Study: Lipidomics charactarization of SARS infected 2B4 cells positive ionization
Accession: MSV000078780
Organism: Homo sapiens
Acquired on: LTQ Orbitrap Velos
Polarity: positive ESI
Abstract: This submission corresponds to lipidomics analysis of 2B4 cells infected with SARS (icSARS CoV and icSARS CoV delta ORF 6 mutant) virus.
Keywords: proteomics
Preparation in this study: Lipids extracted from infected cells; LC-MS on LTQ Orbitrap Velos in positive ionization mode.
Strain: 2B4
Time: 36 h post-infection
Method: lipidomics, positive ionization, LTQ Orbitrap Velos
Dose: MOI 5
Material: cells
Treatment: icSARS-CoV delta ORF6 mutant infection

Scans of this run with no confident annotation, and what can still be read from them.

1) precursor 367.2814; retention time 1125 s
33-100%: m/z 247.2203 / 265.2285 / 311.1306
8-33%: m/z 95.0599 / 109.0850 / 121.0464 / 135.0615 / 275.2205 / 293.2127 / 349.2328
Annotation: Tentative composition C22H39O4+. A better scan would help confirm this. Some main peaks are unassigned, so the spectrum may be mixed.

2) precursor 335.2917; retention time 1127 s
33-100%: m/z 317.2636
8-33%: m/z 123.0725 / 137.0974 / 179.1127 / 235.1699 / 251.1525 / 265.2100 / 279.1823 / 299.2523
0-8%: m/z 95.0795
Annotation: The ion is C22H39O2+. A better scan would help confirm this. Some main peaks are unassigned, so the spectrum may be mixed.

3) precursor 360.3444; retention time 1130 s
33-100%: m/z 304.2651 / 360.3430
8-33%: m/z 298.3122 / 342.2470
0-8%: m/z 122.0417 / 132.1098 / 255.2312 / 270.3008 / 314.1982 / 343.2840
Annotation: Tentative composition C21H46NO3+.

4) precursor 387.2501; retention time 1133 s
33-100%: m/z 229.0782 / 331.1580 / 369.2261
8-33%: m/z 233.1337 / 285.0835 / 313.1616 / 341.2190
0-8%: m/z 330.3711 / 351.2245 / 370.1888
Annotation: Tentative composition C24H35O4+. A better scan would help confirm this. Some main peaks are unassigned, so the spectrum may be mixed.

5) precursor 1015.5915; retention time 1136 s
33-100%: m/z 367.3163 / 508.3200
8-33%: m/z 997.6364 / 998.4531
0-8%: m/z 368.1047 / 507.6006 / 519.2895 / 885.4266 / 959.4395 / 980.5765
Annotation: A weak lead: PE 19:1, C24H46NO8P, [2M+H]+. This ion alone may not settle the call. (p = 0.51)

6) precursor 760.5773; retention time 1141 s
33-100%: m/z 184.0268 [C8H9O3P+•] / 743.5690
8-33%: m/z 575.5341 [C38H71O3+]
0-8%: m/z 285.2379 / 329.2538 / 547.3190 / 569.3892 / 606.6140 / 742.5458 / 744.2144
Annotation: Tentative composition C42H83NO8P+. (p = 0.65)

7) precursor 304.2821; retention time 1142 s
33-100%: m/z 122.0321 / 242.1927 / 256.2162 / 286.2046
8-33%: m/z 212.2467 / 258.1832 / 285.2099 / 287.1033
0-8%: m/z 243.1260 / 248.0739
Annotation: Tentative composition C17H38NO3+. A better scan would help confirm this. Some main peaks are unassigned, so the spectrum may be mixed.

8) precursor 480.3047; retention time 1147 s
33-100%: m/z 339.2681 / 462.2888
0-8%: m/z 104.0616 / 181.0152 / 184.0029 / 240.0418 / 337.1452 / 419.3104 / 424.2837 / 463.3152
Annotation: The ion is C23H47NO7P+. A better scan would help confirm this.

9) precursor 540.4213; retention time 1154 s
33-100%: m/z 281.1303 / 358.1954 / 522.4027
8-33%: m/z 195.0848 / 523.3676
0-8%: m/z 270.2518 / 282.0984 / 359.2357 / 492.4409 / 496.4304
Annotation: Tentative composition C31H58NO6+. A better scan would help confirm this.

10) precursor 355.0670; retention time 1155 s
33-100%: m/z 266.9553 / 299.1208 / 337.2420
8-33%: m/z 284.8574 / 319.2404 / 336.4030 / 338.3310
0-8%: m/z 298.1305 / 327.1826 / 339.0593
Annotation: Likely siloxane background ion. A better scan would help confirm this. (p = 0.93)

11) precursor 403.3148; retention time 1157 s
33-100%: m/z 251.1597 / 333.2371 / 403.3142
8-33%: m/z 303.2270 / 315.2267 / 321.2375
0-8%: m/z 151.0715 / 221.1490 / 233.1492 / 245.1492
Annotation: Ranked ion formulas (unconfirmed): C24H44NaO3+, score 0.12.

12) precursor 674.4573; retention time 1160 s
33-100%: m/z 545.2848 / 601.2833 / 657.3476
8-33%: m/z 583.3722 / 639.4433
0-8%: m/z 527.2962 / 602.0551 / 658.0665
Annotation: Tentative composition C39H64NO8+. A better scan would help confirm this. Some main peaks are unassigned, so the spectrum may be mixed.

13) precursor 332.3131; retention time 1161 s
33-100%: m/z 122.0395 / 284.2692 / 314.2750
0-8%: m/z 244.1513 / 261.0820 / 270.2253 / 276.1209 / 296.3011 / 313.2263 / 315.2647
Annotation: Tentative composition C19H42NO3+. A better scan would help confirm this.

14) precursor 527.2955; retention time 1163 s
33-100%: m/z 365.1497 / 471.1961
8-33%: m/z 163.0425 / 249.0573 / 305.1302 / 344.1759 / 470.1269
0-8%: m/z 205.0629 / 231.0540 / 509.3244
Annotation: Tentative composition C31H43O7+. A better scan would help confirm this. Some main peaks are unassigned, so the spectrum may be mixed.

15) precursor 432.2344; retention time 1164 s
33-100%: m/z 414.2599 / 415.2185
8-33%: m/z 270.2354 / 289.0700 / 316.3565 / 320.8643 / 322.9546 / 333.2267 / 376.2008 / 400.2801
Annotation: Tentative composition C24H34NO6+. A better scan would help confirm this. Some main peaks are unassigned, so the spectrum may be mixed.

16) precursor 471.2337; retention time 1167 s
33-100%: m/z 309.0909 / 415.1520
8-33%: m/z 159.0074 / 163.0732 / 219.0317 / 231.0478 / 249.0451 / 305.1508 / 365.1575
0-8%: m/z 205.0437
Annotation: The ion is C27H35O7+. A better scan would help confirm this. Some main peaks are unassigned, so the spectrum may be mixed.

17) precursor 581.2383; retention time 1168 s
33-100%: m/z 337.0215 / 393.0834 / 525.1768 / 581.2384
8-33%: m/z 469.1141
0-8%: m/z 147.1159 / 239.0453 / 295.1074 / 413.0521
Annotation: Neutral losses: C4H8 to 525.1768. Small ions: 147.1159 C11H15+. Ranked ion formulas (unconfirmed): C30H37N4O6S+, score 0.10.

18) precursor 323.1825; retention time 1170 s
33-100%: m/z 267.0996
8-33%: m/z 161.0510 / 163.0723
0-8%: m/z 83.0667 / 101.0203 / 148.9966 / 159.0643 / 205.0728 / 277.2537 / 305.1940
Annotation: Tentative composition C18H27O5+. A better scan would help confirm this. Some main peaks are unassigned, so the spectrum may be mixed.

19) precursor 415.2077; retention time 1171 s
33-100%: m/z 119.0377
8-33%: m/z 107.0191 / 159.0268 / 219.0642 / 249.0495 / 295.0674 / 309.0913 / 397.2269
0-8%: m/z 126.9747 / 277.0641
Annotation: The ion is C24H31O6+. A better scan would help confirm this. Some main peaks are unassigned, so the spectrum may be mixed.

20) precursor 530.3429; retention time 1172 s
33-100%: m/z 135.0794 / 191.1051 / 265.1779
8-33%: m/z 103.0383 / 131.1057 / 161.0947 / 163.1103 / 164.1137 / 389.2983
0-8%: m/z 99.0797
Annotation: Small ions: 163.1103 C11H15O+, 135.0794 C9H11O+, 131.1057 C7H15O2+, 103.0383 C4H7O3+, 99.0797 C6H11O+.

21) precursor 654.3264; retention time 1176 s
33-100%: m/z 525.1764 [C25H35O8P2+] / 581.2375 [C29H43O8P2+]
8-33%: m/z 637.3000 [C33H51O8P2+]
0-8%: m/z 184.0713 / 337.0221 / 390.0334 / 393.0818 / 403.1193 / 469.0994 / 526.1652
Annotation: Tentative composition C33H54NO8P2+. (p = 0.58).
Structure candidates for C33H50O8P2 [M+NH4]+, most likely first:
- CC(C)(C)c1ccc(OP2(=O)OCC3(CO2)COP(=O)(Oc2ccc(C(C)(C)C)cc2C(C)(C)C)OC3)c(C(C)(C)C)c1 (33%)
- other (67%)

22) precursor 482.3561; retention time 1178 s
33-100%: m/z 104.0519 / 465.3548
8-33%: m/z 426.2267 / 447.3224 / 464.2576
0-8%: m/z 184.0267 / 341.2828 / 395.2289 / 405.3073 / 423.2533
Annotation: The ion is C24H53NO6P+. A better scan would help confirm this. Some main peaks are unassigned, so the spectrum may be mixed.

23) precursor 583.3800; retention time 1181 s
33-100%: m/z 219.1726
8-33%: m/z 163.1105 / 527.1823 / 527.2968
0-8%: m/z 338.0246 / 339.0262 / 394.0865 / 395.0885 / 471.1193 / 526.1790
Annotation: Small ions: 163.1105 C11H15O+. Ranked ion formulas (unconfirmed): C32H55O9+, score 0.10.

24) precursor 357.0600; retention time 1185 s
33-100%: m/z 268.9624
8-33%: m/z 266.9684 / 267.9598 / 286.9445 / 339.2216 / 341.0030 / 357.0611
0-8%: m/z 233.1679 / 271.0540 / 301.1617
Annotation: Likely inorganic or metal-containing ion. A better scan would help confirm this. (p = 0.74)

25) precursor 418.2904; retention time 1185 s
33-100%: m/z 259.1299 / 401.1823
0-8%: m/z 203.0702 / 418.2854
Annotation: Tentative composition C25H40NO4+. A better scan would help confirm this. Some main peaks are unassigned, so the spectrum may be mixed.

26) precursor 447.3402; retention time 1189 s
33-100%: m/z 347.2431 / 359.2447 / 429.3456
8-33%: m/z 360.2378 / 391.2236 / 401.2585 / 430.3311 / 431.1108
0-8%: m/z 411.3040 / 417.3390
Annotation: Tentative composition C26H48NaO4+. A better scan would help confirm this. Some main peaks are unassigned, so the spectrum may be mixed.

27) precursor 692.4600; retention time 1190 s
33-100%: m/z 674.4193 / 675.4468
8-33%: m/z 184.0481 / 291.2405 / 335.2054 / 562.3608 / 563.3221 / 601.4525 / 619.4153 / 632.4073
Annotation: Tentative composition C41H62N3O6+. A better scan would help confirm this.

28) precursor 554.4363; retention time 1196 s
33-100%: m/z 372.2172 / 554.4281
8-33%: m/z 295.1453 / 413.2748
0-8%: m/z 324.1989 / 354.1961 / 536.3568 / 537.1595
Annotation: The ion is C32H60NO6+. A better scan would help confirm this. Some main peaks are unassigned, so the spectrum may be mixed.

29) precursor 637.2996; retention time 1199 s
33-100%: m/z 525.1763 [C25H35O8P2+] / 581.2379 [C29H43O8P2+]
8-33%: m/z 337.0209 [C11H15O8P2+] / 393.0829 [C15H23O8P2+] / 469.1134 [C21H27O8P2+]
0-8%: m/z 147.1158 / 184.0720 / 239.0449 / 259.1675 / 637.2996 [C33H51O8P2+ (precursor)]
Annotation: Tentatively CC(C)(C)c1ccc(OP2(=O)OCC3(CO2)COP(=O)(Oc2ccc(C(C)(C)C)cc2C(C)(C)C)OC3)c(C(C)(C)C)c1 (C33H50O8P2, [M+H]+). A better scan would help confirm this. (p = 0.60).
Structure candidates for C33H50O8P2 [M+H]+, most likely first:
- CC(C)(C)c1ccc(OP2(=O)OCC3(CO2)COP(=O)(Oc2ccc(C(C)(C)C)cc2C(C)(C)C)OC3)c(C(C)(C)C)c1 (60%)
- other (40%)

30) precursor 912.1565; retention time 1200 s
33-100%: m/z 340.0019
8-33%: m/z 135.1158 [C10H15+] / 153.1262
0-8%: m/z 93.0699 / 107.0848 / 145.1014 / 147.1656 / 163.1110 / 283.0154 / 556.1387
Annotation: [M+H]+ of C27H44N7O20P3S; a weak lead is 3-Hydroxy-3-methylglutaryl-CoA, CC(O)(CC(=O)O)CC(=O)SCCNC(=O)CCNC(=O)C(O)C(C)(C)COP(=O)(O)OP(=O)(O)OCC1OC(n2cnc3c(N)ncnc32)C(O)C1OP(=O)(O)O or something close to it. (p = 0.54).
Structure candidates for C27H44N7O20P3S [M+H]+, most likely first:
- 3-Hydroxy-3-methylglutaryl-CoA, CC(O)(CC(=O)O)CC(=O)SCCNC(=O)CCNC(=O)C(O)C(C)(C)COP(=O)(O)OP(=O)(O)OCC1OC(n2cnc3c(N)ncnc32)C(O)C1OP(=O)(O)O (38%)
- other (62%)

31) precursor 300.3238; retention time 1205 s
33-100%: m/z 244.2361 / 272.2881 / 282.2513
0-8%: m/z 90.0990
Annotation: The ion is C19H42NO+. A better scan would help confirm this.

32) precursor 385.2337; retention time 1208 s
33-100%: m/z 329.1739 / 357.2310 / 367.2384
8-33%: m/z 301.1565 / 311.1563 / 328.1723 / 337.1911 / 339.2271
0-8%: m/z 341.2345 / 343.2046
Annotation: Tentative composition C24H33O4+. Some main peaks are unassigned, so the spectrum may be mixed.

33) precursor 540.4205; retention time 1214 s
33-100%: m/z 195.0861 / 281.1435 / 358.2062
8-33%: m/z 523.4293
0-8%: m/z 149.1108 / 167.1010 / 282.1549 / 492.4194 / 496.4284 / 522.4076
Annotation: Tentative composition C31H58NO6+. A better scan would help confirm this.

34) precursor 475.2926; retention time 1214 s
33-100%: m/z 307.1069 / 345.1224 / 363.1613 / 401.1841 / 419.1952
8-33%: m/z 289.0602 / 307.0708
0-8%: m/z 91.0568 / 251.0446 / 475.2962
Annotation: Tentative composition C28H44O4P+. Some main peaks are unassigned, so the spectrum may be mixed.
